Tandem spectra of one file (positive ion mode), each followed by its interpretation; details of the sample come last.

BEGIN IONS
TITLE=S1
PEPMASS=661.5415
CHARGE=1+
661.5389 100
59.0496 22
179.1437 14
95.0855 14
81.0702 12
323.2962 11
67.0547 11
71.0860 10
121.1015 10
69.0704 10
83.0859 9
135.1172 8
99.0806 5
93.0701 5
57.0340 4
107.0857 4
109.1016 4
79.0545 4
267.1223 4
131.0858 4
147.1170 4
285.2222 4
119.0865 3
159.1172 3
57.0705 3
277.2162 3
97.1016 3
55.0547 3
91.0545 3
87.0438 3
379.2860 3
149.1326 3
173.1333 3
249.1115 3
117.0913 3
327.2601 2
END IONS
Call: Tentative formulas, best first: C41H73O6+ 0.56. Top candidate: [M+H]+ of C41H72O6. Under C41H73O6+: peaks explained: 379.2860 C23H39O4+, 323.2962 C21H39O2+, 285.2222 C20H29O+, 277.2162 C18H29O2+, 267.1223 C14H19O5+, 249.1115 C14H17O4+, 179.1437 C12H19O+, 173.1333 C13H17+, 159.1172 C12H15+, 149.1326 C11H17+, 147.1170 C11H15+, 135.1172 C10H15+, 131.0858 C10H11+, 121.1015 C9H13+, 119.0865 C9H11+, 117.0913 C6H13O2+, 109.1016 C8H13+, 107.0857 C8H11+, 99.0806 C6H11O+, 97.1016 C7H13+, 95.0855 C7H11+, 93.0701 C7H9+, 91.0545 C7H7+, 87.0438 C4H7O2+, 83.0859 C6H11+, 81.0702 C6H9+, 79.0545 C6H7+, 71.0860 C5H11+, 69.0704 C5H9+, 67.0547 C5H7+, 59.0496 C3H7O+, 57.0705 C4H9+, 57.0340 C3H5O+, 55.0547 C4H7+. Elutes at 402 s.

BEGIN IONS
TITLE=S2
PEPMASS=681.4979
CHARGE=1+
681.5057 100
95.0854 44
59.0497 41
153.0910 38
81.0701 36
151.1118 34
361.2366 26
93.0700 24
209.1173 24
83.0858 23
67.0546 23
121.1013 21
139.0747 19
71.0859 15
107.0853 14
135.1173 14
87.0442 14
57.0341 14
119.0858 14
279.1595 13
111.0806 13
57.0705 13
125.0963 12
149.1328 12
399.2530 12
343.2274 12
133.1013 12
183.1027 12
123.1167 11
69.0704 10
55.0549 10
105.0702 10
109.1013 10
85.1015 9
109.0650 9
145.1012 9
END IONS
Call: Tentative formulas, best first: C39H69O9+ 0.17. By mass alone: 149.1328 C11H17+, 145.1012 C11H13+, 135.1173 C10H15+, 123.1167 C9H15+, 121.1013 C9H13+, 119.0858 C9H11+, 109.1013 C8H13+, 107.0853 C8H11+, 105.0702 C8H9+, 95.0854 C7H11+, 93.0700 C7H9+, 87.0442 C4H7O2+, 85.1015 C6H13+, 83.0858 C6H11+, 81.0701 C6H9+, 71.0859 C5H11+, 69.0704 C5H9+, 67.0546 C5H7+, 59.0497 C3H7O+, 57.0705 C4H9+, 57.0341 C3H5O+, 55.0549 C4H7+. Elutes at 390 s.

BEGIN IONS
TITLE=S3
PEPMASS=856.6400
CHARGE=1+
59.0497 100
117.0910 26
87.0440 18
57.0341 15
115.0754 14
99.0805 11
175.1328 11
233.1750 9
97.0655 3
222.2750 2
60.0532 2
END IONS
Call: By mass alone: 87.0440 C4H7O2+, 59.0497 C3H7O+, 57.0341 C3H5O+. Elutes at 394 s.

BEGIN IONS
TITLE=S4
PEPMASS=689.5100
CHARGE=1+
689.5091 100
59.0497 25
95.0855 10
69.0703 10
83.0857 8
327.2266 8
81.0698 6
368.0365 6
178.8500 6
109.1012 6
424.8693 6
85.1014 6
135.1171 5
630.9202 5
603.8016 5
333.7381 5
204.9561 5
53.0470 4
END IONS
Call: Tentative formulas, best first: C40H69N2O7+ 0.10. By mass alone: 135.1171 C10H15+, 109.1012 C8H13+, 95.0855 C7H11+, 85.1014 C6H13+, 83.0857 C6H11+, 81.0698 C6H9+, 69.0703 C5H9+, 59.0497 C3H7O+. Elutes at 403 s.

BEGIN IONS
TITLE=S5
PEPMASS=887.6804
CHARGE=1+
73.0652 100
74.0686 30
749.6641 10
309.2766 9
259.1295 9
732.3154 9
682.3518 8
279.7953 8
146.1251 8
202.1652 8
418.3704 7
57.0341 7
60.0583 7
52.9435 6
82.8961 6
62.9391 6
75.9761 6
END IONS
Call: By mass alone: 73.0652 C4H9O+, 57.0341 C3H5O+. Elutes at 393 s.

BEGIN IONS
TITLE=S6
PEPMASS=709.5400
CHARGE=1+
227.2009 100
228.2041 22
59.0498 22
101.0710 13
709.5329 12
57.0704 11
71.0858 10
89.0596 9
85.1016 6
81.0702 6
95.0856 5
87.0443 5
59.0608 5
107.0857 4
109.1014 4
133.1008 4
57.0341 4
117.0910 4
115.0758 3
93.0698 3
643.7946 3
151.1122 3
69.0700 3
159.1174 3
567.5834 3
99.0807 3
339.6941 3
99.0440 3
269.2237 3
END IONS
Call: By mass alone: 101.0710 C4H9N2O+, 95.0856 C7H11+, 89.0596 C4H9O2+, 87.0443 C4H7O2+, 85.1016 C6H13+, 81.0702 C6H9+, 71.0858 C5H11+, 59.0608 C2H7N2+, 59.0498 C3H7O+, 57.0704 C4H9+. Elutes at 394 s.

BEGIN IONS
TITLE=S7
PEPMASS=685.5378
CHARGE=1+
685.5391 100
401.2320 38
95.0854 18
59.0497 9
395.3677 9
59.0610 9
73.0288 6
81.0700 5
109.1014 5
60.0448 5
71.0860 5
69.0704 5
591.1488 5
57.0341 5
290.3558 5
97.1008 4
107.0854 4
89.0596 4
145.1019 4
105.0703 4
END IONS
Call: By mass alone: 145.1019 C11H13+, 109.1014 C8H13+, 107.0854 C8H11+, 105.0703 C8H9+, 97.1008 C7H13+, 95.0854 C7H11+, 89.0596 C4H9O2+, 81.0700 C6H9+, 73.0288 C3H5O2+, 71.0860 C5H11+, 69.0704 C5H9+, 60.0448 C2H6NO+, 59.0610 C2H7N2+, 59.0497 C3H7O+, 57.0341 C3H5O+. Elutes at 391 s.

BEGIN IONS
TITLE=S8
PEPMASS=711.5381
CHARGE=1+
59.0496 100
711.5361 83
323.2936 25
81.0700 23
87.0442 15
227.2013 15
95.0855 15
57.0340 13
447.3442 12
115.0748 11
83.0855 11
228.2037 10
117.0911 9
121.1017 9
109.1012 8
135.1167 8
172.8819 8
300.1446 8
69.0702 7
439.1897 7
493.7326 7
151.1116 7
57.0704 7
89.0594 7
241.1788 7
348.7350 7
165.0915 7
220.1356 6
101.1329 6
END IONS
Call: By mass alone: 135.1167 C10H15+, 121.1017 C9H13+, 109.1012 C8H13+, 101.1329 C7H17+, 95.0855 C7H11+, 89.0594 C4H9O2+, 87.0442 C4H7O2+, 83.0855 C6H11+, 81.0700 C6H9+, 69.0702 C5H9+, 59.0496 C3H7O+, 57.0704 C4H9+, 57.0340 C3H5O+. Elutes at 391 s.

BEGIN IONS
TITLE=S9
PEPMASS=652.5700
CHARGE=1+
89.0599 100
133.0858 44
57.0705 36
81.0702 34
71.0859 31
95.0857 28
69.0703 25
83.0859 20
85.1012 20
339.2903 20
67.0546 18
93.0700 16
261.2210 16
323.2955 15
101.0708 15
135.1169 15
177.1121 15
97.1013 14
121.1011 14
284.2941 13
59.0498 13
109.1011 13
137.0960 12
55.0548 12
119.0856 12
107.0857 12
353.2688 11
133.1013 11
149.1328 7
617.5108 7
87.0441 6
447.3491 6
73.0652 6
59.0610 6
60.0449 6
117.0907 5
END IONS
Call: Ion C36H78NO8+, likely [M+NH4]+ of C36H74O8; structure open. A better scan would help confirm this. (p = 0.87). Elutes at 398 s.
Peak assignments: 55.0548 C4H7+; 57.0705 C4H9+; 59.0498 C3H7O+; 67.0546 C5H7+; 69.0703 C5H9+; 71.0859 C5H11+; 73.0652 C4H9O+; 81.0702 C6H9+; 83.0859 C6H11+; 85.1012 C6H13+; 87.0441 C4H7O2+; 93.0700 C7H9+; 95.0857 C7H11+; 97.1013 C7H13+; 107.0857 C8H11+; 109.1011 C8H13+; 117.0907 C6H13O2+; 119.0856 C9H11+; 121.1011 C9H13+; 135.1169 C10H15+; 137.0960 C9H13O+; 149.1328 C11H17+; 261.2210 C18H29O+; 284.2941 C18H38NO+; 323.2955 C21H39O2+; 339.2903 C21H39O3+; 353.2688 C21H37O4+
Possible structures for C36H74O8 [M+NH4]+ (probability): CCCCCCCCCCCCCCCCCCCCCCOCCOCCOCCOCCOCCOCCOCCO (in silico): 0.14; other: 0.86

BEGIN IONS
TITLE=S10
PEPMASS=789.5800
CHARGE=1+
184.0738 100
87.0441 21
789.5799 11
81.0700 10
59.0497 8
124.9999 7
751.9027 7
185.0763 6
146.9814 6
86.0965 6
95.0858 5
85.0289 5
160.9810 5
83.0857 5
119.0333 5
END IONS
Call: By mass alone: 95.0858 C7H11+, 87.0441 C4H7O2+, 86.0965 C5H12N+, 85.0289 C4H5O2+, 83.0857 C6H11+, 81.0700 C6H9+, 59.0497 C3H7O+. Elutes at 403 s.

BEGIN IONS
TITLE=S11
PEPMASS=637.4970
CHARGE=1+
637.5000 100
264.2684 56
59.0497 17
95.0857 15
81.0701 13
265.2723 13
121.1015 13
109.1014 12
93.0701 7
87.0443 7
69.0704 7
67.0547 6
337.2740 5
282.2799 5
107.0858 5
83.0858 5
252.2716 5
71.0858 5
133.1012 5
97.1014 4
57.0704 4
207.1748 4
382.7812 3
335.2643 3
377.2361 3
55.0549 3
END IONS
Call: By mass alone: 121.1015 C9H13+, 109.1014 C8H13+, 107.0858 C8H11+, 97.1014 C7H13+, 95.0857 C7H11+, 93.0701 C7H9+, 87.0443 C4H7O2+, 83.0858 C6H11+, 81.0701 C6H9+, 71.0858 C5H11+, 69.0704 C5H9+, 67.0547 C5H7+, 59.0497 C3H7O+, 57.0704 C4H9+, 55.0549 C4H7+. Elutes at 399 s.

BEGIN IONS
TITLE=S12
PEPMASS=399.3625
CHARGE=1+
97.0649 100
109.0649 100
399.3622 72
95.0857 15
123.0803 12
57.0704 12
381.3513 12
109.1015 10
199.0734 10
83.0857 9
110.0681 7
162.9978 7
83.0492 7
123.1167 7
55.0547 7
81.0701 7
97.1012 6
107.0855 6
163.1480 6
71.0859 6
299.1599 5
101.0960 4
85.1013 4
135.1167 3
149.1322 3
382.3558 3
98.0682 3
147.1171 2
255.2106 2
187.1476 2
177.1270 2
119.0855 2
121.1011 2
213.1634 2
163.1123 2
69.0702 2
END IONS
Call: [M+H]+ of C28H46O; best candidate, uncertain: campest-4-en-3-one, CC(C)C(C)CCC(C)C1CCC2C3CCC4=CC(=O)CCC4(C)C3CCC12C. Class: Steroids and steroid derivatives. (p = 0.68). Elutes at 399 s.
Peak assignments: 55.0547 C4H7+; 57.0704 C4H9+; 71.0859 C5H11+; 81.0701 C6H9+; 83.0492 C5H7O+; 83.0857 C6H11+; 85.1013 C6H13+; 95.0857 C7H11+; 97.0649 C6H9O+; 97.1012 C7H13+; 101.0960 C6H13O+; 107.0855 C8H11+; 109.0649 C7H9O+; 109.1015 C8H13+; 123.0803 C8H11O+; 123.1167 C9H15+; 163.1480 C12H19+; 381.3513 C28H45+ (loss of H2O); 399.3622 C28H47O+ precursor
Possible structures for C28H46O [M+H]+ (probability): campest-4-en-3-one, CC(C)C(C)CCC(C)C1CCC2C3CCC4=CC(=O)CCC4(C)C3CCC12C: 0.68; CCC(C)CCCC(C)C1CCC2C3CCC4=CC(=O)CCC4(C)C3CCC12C: 0.03; other: 0.29

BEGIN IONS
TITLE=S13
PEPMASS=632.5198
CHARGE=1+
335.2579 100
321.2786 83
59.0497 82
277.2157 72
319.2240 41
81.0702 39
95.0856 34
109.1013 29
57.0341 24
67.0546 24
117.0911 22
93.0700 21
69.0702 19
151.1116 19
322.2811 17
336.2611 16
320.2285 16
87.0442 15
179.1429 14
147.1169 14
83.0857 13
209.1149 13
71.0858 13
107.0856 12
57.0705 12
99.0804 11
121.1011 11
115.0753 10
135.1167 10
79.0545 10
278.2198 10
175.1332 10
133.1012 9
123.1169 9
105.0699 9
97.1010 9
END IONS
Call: Tentative formulas, best first: C34H70N3O7+ 0.09. By mass alone: 147.1169 C11H15+, 135.1167 C10H15+, 123.1169 C9H15+, 121.1011 C9H13+, 109.1013 C8H13+, 107.0856 C8H11+, 105.0699 C8H9+, 97.1010 C7H13+, 95.0856 C7H11+, 93.0700 C7H9+, 87.0442 C4H7O2+, 83.0857 C6H11+, 81.0702 C6H9+, 79.0545 C6H7+, 71.0858 C5H11+, 69.0702 C5H9+, 67.0546 C5H7+, 59.0497 C3H7O+, 57.0705 C4H9+, 57.0341 C3H5O+. Elutes at 393 s.

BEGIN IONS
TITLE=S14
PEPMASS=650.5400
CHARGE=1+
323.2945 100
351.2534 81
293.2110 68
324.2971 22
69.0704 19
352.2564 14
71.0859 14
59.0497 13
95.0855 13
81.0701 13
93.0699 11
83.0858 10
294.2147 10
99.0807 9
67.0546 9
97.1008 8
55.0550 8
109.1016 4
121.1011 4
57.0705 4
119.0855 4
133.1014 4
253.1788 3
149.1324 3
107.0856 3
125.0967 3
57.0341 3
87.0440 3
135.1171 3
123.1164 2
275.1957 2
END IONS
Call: By mass alone: 97.1008 C7H13+, 95.0855 C7H11+, 93.0699 C7H9+, 83.0858 C6H11+, 81.0701 C6H9+, 71.0859 C5H11+, 69.0704 C5H9+, 67.0546 C5H7+, 59.0497 C3H7O+, 55.0550 C4H7+. Elutes at 390 s.

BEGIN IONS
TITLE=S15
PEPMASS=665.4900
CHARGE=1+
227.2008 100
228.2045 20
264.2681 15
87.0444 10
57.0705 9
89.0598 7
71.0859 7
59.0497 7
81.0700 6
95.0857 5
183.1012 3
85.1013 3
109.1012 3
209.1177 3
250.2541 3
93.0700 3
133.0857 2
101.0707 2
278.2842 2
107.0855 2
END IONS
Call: Tentative formulas, best first: C41H65N2O5+ 0.10. By mass alone: 95.0857 C7H11+, 89.0598 C4H9O2+, 87.0444 C4H7O2+, 81.0700 C6H9+, 71.0859 C5H11+, 59.0497 C3H7O+, 57.0705 C4H9+. Elutes at 394 s.

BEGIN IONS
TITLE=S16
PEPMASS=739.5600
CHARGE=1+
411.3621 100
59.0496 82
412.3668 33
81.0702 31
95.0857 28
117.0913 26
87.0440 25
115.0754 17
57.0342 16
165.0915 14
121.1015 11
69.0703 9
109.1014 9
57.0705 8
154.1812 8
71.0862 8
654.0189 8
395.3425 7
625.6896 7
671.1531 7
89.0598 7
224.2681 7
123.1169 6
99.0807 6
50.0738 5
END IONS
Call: By mass alone: 123.1169 C9H15+, 121.1015 C9H13+, 109.1014 C8H13+, 95.0857 C7H11+, 89.0598 C4H9O2+, 87.0440 C4H7O2+, 81.0702 C6H9+, 71.0862 C5H11+, 69.0703 C5H9+, 59.0496 C3H7O+, 57.0705 C4H9+, 57.0342 C3H5O+. Elutes at 403 s.

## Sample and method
Organism: Homo sapiens
Acquired on: Q Exactive
Sample: extract: ethanol-water (9:1); material: feces; time: day 6; method: C18 reverse phase, positive ESI, Q Exactive
Accession: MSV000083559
